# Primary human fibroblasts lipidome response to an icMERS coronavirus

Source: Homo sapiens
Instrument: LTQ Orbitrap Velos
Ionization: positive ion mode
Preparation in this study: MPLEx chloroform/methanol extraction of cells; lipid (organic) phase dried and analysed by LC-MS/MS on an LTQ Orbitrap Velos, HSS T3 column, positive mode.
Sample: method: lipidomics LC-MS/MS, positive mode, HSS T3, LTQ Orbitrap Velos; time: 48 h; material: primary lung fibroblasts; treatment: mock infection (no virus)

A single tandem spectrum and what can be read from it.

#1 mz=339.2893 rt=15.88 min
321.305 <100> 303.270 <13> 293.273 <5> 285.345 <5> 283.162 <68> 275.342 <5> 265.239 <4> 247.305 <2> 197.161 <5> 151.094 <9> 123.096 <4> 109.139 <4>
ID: The ion is C21H39O3+. A better scan would help confirm this. Some main peaks are unassigned, so the spectrum may be mixed.
